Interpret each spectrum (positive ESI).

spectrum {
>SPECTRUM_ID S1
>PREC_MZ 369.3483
x=155.108 y=50 | x=179.087 y=59 | x=187.107 y=42 | x=229.156 y=46 |
x=249.924 y=57 | x=270.987 y=42 | x=276.979 y=76 | x=288.974 y=45 |
x=303.174 y=42 | x=308.296 y=1000 = C20H38NO+ loss of C2H7NO | x=309.267 y=53 | x=309.296 y=291 |
x=332.163 y=41 | x=337.138 y=50 | x=349.144 y=41 | x=352.319 y=43 = C22H42NO2+ loss of NH3 |
x=352.360 y=44 | x=359.709 y=61
}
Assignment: Tentative composition C22H45N2O2+. Estimated probability 0.60. Eluted at 6.1 min.
Structure candidates for C22H44N2O2 [M+H]+, most likely first: N-[2-(2-hydroxyethylamino)ethyl]octadec-9-enamide, CCCCCCCCC=CCCCCCCCC(=O)NCCNCCO: 0.20; something else: 0.80

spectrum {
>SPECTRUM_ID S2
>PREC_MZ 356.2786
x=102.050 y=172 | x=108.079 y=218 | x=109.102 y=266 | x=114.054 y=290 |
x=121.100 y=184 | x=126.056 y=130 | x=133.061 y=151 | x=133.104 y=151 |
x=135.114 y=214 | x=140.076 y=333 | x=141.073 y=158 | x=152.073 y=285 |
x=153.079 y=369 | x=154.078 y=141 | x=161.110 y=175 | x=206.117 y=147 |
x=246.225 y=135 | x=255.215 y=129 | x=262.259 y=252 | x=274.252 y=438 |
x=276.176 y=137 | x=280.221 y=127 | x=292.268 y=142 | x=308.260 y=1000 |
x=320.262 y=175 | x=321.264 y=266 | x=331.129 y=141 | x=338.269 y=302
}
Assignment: The ion is C20H38NO4+. Some main peaks are unassigned, so the spectrum may be mixed. Eluted at 5.5 min.

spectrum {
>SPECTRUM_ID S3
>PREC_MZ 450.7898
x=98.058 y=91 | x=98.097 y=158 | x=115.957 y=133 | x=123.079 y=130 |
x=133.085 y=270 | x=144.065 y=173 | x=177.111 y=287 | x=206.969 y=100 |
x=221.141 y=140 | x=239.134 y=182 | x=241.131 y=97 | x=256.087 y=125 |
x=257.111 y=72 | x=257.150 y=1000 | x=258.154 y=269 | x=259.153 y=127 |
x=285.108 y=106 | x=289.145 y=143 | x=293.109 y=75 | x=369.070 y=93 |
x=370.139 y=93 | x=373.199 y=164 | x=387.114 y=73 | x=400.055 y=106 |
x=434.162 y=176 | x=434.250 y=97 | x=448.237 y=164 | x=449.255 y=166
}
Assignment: Fragments with one fitting formula: 144.065 C6H10NO3+, 98.097 C6H12N+. Formula: undetermined. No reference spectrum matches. Eluted at 3.6 min.

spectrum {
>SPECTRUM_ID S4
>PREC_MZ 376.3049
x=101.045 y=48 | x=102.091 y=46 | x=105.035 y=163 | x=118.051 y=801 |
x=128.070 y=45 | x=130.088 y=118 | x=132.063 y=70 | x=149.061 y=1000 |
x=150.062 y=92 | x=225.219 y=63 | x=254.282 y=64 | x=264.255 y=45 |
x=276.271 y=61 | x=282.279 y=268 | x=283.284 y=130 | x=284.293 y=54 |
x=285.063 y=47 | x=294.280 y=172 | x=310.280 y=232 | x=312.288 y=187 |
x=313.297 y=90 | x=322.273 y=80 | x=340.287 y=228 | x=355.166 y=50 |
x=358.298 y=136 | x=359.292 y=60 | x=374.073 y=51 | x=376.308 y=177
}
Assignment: Tentative composition C20H42NO5+. Eluted at 5.6 min.

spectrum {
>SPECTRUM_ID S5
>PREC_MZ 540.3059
x=104.109 y=742 | x=123.111 y=168 | x=143.085 y=207 = C11H11+ | x=146.960 y=143 |
x=146.983 y=889 = C4H4O4P+ | x=151.102 y=126 | x=164.107 y=166 = C10H14NO+ | x=171.112 y=141 |
x=173.088 y=214 | x=180.958 y=141 | x=241.076 y=157 | x=256.108 y=191 |
x=256.169 y=136 | x=259.051 y=145 | x=314.951 y=122 | x=317.171 y=138 |
x=327.155 y=120 = C13H28O7P+ | x=335.260 y=358 | x=339.093 y=119 = C14H21NaO6P+ | x=339.149 y=162 |
x=354.034 y=180 | x=415.201 y=159 | x=454.176 y=264 | x=481.228 y=1000 = C23H39NaO7P+ loss of C3H9N |
x=482.225 y=291 = C22H38NNaO7P+ loss of C4H10 | x=498.339 y=128 | x=507.762 y=143 | x=538.595 y=130
}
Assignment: Tentatively the lipid LPC 18:3 (C26H48NO7P, [M+Na]+). Estimated probability 0.52. Eluted at 5.6 min.

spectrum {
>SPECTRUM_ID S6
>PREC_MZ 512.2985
x=102.055 y=516 = C4H8NO2+ | x=103.067 y=150 | x=125.088 y=137 | x=144.102 y=104 = C7H14NO2+ |
x=173.155 y=107 | x=184.075 y=137 = C12H10NO+ | x=184.134 y=94 = C10H18NO2+ | x=187.163 y=91 |
x=212.870 y=113 | x=231.099 y=90 | x=232.160 y=99 | x=239.232 y=167 |
x=261.045 y=179 | x=291.086 y=103 | x=297.215 y=131 | x=313.272 y=1000 = C19H37O3+ |
x=314.159 y=97 | x=314.283 y=96 = C22H36N+ | x=340.279 y=129 | x=341.281 y=124 |
x=377.134 y=80 | x=377.958 y=94 | x=391.021 y=81 | x=415.223 y=87 = C21H36O6P+ loss of C2H11NO3 |
x=434.050 y=109 | x=436.317 y=89 | x=454.152 y=121 | x=465.241 y=97
}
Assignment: Tentative composition C23H47NO9P+. Estimated probability 0.58. Eluted at 6.0 min.
Structure candidates for C23H46NO9P [M+H]+, most likely first: CCCCCCCCCCCCCCCC(=O)OCC(O)COP(=O)(O)OC(C)C(N)C(=O)O: 0.20; CCCCCCCCCCCCCC(C)C(=O)OCC(O)COP(=O)(O)OC(C)C(N)C(=O)O: 0.08; something else: 0.72

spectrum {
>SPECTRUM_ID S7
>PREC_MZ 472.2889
x=107.083 y=233 | x=111.076 y=278 | x=121.102 y=424 = C9H13+ | x=129.070 y=275 = C10H9+ |
x=133.065 y=186 = C9H9O+ | x=140.066 y=301 | x=143.084 y=248 = C11H11+ | x=147.118 y=210 = C11H15+ |
x=153.093 y=280 | x=154.947 y=241 | x=156.067 y=193 | x=158.080 y=589 = C7H12NO3+ |
x=159.117 y=235 = C12H15+ | x=163.112 y=190 = C11H15O+ | x=174.094 y=198 | x=184.063 y=329 |
x=185.062 y=333 | x=186.075 y=1000 = C8H12NO4+ | x=187.068 y=201 | x=189.090 y=389 = C12H13O2+ |
x=197.131 y=291 = C15H17+ | x=209.070 y=346 | x=213.163 y=193 = C16H21+ | x=243.093 y=220 |
x=246.090 y=203 = C17H12NO+ | x=267.145 y=205 = C11H23O7+ | x=333.178 y=331 | x=426.289 y=201
}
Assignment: Tentative composition C24H42NO8+. Estimated probability 0.58. Eluted at 4.9 min.

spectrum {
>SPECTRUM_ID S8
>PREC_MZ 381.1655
x=137.024 y=50 = C7H5O3+ | x=158.116 y=41 = C8H16NO2+ | x=178.054 y=123 | x=180.066 y=43 = C9H10NO3+ |
x=204.065 y=117 = C11H10NO3+ | x=222.076 y=1000 = C11H12NO4+ | x=223.082 y=210
}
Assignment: C18H25N2O7+; most likely C18H24N2O7 as [M+H]+. No structure assigned. Class: Carboxylic acids and derivatives. Estimated probability 0.78. Eluted at 3.2 min.

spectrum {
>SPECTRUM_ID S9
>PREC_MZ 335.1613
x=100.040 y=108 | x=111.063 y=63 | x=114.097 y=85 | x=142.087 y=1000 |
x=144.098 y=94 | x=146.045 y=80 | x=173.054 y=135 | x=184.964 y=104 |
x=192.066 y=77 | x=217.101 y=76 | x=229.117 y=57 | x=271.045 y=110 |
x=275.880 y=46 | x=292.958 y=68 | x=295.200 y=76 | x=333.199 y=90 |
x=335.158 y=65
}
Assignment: Fragments with one fitting formula: 142.087 C7H12NO2+, 100.040 C4H6NO2+. Formula: undetermined. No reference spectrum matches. Eluted at 3.1 min.

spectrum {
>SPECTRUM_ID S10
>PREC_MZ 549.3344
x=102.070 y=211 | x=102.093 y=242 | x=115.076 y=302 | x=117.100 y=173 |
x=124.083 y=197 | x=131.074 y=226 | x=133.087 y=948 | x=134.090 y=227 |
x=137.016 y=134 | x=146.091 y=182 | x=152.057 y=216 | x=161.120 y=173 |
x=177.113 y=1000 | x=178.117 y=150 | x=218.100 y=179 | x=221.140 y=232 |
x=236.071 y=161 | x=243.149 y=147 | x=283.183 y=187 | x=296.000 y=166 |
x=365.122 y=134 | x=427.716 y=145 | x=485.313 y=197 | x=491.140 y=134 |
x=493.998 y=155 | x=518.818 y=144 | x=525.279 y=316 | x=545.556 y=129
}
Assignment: Fragments with one fitting formula: 146.091 C5H12N3O2+, 115.076 C6H11O2+. Formula: undetermined. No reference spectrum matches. Eluted at 4.3 min.

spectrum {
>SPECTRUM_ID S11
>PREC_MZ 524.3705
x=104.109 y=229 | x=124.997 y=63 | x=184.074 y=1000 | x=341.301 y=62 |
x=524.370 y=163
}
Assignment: The ion is C26H55NO7P+. Class: Glycerophospholipids. A better scan would help confirm this. Estimated probability 0.98. Eluted at 6.6 min.

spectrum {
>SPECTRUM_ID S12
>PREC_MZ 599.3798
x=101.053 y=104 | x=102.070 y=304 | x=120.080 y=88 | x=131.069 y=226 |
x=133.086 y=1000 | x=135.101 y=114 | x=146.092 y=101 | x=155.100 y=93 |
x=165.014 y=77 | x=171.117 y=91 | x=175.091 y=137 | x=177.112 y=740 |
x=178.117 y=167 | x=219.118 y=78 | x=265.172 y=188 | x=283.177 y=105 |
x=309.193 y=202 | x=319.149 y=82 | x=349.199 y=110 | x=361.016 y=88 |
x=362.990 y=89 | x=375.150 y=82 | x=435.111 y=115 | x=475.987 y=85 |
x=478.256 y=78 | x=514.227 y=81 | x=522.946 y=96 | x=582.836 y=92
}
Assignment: Fragments with one fitting formula: 171.117 C13H15+, 135.101 C6H15O3+. Formula: undetermined. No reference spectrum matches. Eluted at 3.9 min.

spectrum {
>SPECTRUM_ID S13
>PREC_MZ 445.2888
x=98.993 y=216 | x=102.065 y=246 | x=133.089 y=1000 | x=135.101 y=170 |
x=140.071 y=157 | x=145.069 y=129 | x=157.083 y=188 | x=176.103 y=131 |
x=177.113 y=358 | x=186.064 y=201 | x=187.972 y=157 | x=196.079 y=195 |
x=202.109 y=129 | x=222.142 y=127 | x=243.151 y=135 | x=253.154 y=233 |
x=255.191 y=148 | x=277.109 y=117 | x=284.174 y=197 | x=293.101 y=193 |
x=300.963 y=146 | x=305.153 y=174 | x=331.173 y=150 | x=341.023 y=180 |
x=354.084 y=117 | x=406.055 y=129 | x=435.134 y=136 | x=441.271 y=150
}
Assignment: Fragments with one fitting formula: 140.071 C7H10NO2+, 135.101 C6H15O3+, 102.065 C3H8N3O+. Formula: undetermined. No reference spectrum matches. Eluted at 3.6 min.

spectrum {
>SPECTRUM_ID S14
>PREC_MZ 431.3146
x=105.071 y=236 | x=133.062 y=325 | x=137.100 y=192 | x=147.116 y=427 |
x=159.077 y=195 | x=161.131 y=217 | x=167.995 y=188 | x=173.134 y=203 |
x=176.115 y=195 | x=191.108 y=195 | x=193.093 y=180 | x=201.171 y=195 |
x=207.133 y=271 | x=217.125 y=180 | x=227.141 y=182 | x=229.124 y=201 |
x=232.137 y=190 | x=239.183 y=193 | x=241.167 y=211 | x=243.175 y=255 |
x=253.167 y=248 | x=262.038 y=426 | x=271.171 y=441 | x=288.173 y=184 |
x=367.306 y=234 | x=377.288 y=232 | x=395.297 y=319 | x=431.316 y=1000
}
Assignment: Tentative composition C27H43O4+. Some main peaks are unassigned, so the spectrum may be mixed. Eluted at 6.9 min.

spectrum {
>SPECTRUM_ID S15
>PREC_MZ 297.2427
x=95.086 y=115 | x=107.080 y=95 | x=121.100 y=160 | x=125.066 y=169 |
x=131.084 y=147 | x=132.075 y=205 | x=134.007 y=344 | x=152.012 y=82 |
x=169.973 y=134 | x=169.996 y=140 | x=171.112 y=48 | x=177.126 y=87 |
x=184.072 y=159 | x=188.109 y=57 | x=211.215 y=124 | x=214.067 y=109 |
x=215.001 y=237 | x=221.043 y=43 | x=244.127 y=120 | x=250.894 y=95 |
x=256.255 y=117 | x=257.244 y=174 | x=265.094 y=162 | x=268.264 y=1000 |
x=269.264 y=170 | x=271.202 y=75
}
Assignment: Fragments with one fitting formula: 95.086 C7H11+. Formula: undetermined. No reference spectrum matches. Eluted at 5.5 min.

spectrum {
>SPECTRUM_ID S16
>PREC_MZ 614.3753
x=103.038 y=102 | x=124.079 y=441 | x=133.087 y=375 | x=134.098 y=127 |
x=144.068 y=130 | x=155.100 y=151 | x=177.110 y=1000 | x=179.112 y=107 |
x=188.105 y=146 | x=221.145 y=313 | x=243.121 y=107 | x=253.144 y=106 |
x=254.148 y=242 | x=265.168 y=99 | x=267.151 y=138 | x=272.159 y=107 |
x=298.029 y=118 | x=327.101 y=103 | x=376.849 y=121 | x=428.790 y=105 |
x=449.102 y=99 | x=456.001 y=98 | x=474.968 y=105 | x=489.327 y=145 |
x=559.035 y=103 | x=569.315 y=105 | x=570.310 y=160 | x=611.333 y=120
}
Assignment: Losses from the precursor: C2H7N to 569.315. Fragments with one fitting formula: 103.038 C4H7O3+. Formula: undetermined. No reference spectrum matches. Eluted at 4.2 min.

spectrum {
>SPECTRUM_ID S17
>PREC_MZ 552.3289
x=116.069 y=586 = C5H10NO2+ | x=117.072 y=156 | x=121.109 y=122 | x=123.119 y=135 |
x=134.083 y=240 | x=143.072 y=153 | x=154.023 y=132 | x=163.155 y=106 |
x=171.102 y=121 = C9H15O3+ | x=177.122 y=105 | x=183.121 y=98 | x=189.124 y=114 |
x=209.034 y=113 = C10H10O3P+ | x=231.135 y=114 | x=243.135 y=111 | x=259.981 y=122 |
x=333.066 y=106 | x=335.185 y=143 | x=337.210 y=103 | x=339.288 y=1000 = C21H39O3+ |
x=340.289 y=100 | x=380.300 y=134 = C19H42NO6+ | x=380.325 y=142 = C20H47NO3P+ | x=387.157 y=137 |
x=413.021 y=101 | x=489.107 y=159 | x=516.385 y=111 | x=533.754 y=108
}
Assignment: Tentative composition C26H51NO9P+. Class: Glycerophospholipids. Estimated probability 0.60. Eluted at 6.3 min.
Structure candidates for C26H50NO9P [M+H]+, most likely first: CCCCCCCCC=CCCCCCCCC(=O)OC(CO)COP(=O)(O)OCCNC(=O)OCC (in silico): 0.11; something else: 0.89

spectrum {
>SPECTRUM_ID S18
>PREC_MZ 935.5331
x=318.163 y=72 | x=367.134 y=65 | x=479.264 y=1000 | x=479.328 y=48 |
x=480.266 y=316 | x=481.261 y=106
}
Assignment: Tentative composition C48H80NaO16+. Estimated probability 0.57. Eluted at 6.8 min.

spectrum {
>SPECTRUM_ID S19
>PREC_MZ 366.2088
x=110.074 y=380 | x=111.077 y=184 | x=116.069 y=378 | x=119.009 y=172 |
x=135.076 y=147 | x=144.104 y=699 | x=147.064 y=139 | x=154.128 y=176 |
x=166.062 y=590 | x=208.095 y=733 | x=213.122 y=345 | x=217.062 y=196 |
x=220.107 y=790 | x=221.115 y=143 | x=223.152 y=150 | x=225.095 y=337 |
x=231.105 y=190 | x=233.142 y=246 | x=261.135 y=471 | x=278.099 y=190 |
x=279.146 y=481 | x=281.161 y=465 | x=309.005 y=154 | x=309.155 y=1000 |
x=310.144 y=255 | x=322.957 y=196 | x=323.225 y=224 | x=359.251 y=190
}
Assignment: Losses from the precursor: C4H8 to 310.144. Fragments with one fitting formula: 116.069 C5H10NO2+. Formula: undetermined. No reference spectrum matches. Eluted at 3.0 min.

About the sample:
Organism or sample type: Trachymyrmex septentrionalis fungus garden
Acquired on: maXis
Extract: DCM:MeOH 2:1
Material: fungus garden
Method: C18 UHPLC, maXis Q-TOF ESI
Project: 20180213 NSF FGA metadata MassIVE
Repository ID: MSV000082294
